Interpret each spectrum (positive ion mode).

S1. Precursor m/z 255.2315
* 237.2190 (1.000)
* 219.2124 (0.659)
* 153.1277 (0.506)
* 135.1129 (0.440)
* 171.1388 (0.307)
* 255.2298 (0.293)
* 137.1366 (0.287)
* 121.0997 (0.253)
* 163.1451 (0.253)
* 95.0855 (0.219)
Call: C16H31O2+; most likely C16H30O2 as [M+H]+. No structure assigned. Elutes at 3.6 min.

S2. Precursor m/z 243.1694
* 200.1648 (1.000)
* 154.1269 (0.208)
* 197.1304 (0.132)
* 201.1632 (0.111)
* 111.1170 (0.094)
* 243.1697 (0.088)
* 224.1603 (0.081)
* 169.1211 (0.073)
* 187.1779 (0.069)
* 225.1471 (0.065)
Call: C12H23N2O3+; most likely C12H22N2O3 as [M+H]+. No structure assigned. A better scan would help confirm this. Elutes at 3.6 min.
Annotated peaks: m/z 243.1697 C12H23N2O3+ precursor; m/z 200.1648 C11H22NO2+ loss of HNCO; m/z 169.1211 C10H17O2+ loss of C2H6N2O; m/z 111.1170 C8H15+ loss of C4H8N2O3

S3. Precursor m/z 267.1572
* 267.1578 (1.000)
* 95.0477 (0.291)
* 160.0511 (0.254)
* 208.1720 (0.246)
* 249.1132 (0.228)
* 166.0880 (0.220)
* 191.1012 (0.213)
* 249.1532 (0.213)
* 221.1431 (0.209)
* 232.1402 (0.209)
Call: Composition C15H23O4+; not identified further. A better scan would help confirm this. Some main peaks are unassigned, so the spectrum may be mixed. Elutes at 3.6 min.

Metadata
Source: Homo sapiens
Acquired on: maXis
Preparation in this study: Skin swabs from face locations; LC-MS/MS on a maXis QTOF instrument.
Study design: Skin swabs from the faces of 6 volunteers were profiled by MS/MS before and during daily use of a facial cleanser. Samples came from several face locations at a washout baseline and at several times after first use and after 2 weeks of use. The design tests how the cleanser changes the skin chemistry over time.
Material: facial skin swab
Treatment: Colgate facial cleanser
Time: day 14, 88 hours after use
Title: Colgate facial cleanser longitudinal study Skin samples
